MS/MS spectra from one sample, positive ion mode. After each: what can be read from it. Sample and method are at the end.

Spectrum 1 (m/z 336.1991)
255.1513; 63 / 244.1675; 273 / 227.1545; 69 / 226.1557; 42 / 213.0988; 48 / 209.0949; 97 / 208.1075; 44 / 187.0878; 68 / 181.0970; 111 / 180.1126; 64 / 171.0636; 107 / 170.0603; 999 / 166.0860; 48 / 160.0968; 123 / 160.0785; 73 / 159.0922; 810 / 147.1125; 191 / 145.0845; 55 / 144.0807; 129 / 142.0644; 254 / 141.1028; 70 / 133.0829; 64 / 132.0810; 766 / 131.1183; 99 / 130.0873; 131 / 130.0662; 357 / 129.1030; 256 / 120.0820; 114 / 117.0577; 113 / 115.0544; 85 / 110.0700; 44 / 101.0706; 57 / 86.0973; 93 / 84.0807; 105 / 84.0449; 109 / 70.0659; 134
Fragments with one fitting formula: 132.0810 C9H10N+, 86.0973 C5H12N+, 84.0807 C5H10N+, 84.0449 C4H6NO+, 70.0659 C4H8N+. RT = 2.6 min

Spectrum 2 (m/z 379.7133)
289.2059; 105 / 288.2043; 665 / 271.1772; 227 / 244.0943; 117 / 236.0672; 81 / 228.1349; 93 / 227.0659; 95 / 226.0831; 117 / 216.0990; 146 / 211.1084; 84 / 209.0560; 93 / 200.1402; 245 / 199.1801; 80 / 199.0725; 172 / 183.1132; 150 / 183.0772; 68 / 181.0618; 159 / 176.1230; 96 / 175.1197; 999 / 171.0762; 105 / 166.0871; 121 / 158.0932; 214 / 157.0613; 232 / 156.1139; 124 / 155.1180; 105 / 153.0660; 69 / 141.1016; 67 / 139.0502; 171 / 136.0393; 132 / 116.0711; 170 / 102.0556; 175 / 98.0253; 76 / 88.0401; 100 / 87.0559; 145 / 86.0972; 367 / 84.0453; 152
Fragments with one fitting formula: 116.0711 C5H10NO2+, 102.0556 C4H8NO2+, 87.0559 C3H7N2O+, 86.0972 C5H12N+, 84.0453 C4H6NO+. Often a marker: 86.0972 (leucine or isoleucine immonium), 84.0453 (glutamate or glutamine fragment); isomers are possible. RT = 2.6 min

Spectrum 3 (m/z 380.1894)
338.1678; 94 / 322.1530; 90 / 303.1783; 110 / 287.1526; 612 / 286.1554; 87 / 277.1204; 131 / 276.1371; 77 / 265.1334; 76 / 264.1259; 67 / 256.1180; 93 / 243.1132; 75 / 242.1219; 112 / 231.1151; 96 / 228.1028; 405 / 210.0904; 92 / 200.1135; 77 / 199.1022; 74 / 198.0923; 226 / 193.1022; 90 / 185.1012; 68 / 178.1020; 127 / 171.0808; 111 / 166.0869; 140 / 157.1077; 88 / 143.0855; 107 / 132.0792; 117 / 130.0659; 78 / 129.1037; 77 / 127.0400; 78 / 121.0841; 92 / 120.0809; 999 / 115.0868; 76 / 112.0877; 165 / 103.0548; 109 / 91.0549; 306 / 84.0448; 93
Fragments with one fitting formula: 143.0855 C11H11+, 115.0868 C5H11N2O+, 84.0448 C4H6NO+. RT = 2.7 min

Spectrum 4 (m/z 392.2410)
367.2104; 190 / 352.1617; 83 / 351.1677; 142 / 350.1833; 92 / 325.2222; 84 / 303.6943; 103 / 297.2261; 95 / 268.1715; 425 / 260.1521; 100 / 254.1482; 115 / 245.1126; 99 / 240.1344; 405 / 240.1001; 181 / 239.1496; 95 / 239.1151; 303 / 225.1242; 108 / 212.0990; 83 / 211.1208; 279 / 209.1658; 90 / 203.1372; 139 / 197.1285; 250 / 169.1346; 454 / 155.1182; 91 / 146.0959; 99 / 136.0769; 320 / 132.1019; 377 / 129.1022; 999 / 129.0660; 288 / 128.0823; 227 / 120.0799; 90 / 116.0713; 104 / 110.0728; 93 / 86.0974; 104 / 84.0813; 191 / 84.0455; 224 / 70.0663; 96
Fragments with one fitting formula: 116.0713 C5H10NO2+, 86.0974 C5H12N+, 84.0813 C5H10N+, 84.0455 C4H6NO+, 70.0663 C4H8N+. Often a marker: 84.0813 (lysine or pipecolate immonium), 84.0455 (glutamate or glutamine fragment); isomers are possible. RT = 2.7 min

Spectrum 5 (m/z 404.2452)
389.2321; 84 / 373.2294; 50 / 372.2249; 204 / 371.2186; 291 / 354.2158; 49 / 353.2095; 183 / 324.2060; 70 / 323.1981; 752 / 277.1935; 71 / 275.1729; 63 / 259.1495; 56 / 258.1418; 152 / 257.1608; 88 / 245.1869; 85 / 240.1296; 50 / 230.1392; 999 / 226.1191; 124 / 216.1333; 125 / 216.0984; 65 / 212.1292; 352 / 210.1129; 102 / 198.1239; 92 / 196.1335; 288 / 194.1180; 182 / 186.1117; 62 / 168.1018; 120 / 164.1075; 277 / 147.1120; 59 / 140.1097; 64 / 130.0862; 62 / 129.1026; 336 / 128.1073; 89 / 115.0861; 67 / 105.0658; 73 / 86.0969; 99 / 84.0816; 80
Fragments with one fitting formula: 115.0861 C5H11N2O+, 86.0969 C5H12N+, 84.0816 C5H10N+. Tentative formulas, best first: C23H34NO5+ (score 0.19, explains 94%). RT = 2.7 min

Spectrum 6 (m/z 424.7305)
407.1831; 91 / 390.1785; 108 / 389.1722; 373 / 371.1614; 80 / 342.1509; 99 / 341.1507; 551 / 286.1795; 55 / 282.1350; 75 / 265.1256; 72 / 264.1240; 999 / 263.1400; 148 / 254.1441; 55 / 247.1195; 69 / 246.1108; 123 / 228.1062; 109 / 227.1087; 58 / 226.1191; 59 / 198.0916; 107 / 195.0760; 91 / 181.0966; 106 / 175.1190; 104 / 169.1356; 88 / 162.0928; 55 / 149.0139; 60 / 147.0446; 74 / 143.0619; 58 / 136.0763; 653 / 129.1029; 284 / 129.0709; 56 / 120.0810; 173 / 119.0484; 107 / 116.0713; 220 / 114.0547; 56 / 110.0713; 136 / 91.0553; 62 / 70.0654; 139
Fragments with one fitting formula: 116.0713 C5H10NO2+, 70.0654 C4H8N+. RT = 2.6 min

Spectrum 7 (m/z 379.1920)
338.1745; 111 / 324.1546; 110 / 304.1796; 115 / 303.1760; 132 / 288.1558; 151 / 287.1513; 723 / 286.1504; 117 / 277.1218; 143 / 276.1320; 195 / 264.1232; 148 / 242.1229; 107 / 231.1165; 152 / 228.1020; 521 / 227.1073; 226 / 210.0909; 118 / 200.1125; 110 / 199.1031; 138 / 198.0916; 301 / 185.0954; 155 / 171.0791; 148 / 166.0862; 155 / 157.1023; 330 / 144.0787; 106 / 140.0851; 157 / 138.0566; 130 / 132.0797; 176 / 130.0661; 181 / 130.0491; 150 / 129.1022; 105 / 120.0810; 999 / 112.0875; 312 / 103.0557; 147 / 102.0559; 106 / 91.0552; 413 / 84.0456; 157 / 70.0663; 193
Fragments with one fitting formula: 102.0559 C4H8NO2+, 84.0456 C4H6NO+, 70.0663 C4H8N+. Often a marker: 84.0456 (glutamate or glutamine fragment), 70.0663 (proline immonium); isomers are possible. RT = 2.7 min

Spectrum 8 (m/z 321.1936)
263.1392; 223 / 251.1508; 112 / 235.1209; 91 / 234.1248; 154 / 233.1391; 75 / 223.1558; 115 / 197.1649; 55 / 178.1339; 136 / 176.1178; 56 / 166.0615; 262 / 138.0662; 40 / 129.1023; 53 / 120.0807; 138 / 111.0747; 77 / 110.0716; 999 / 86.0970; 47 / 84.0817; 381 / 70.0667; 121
Fragments with one fitting formula: 84.0817 C5H10N+, 70.0667 C4H8N+. Often a marker: 84.0817 (lysine or pipecolate immonium); isomers are possible. RT = 2.6 min

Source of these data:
Organism or sample type: Mus musculus
Mass spectrometer: impact
Preparation in this study: C18 reversed-phase UHPLC, Bruker Maxis Impact QTOF, positive polarity data-dependent MS/MS; 5 µL injection; samples in 96-well plates.
Method: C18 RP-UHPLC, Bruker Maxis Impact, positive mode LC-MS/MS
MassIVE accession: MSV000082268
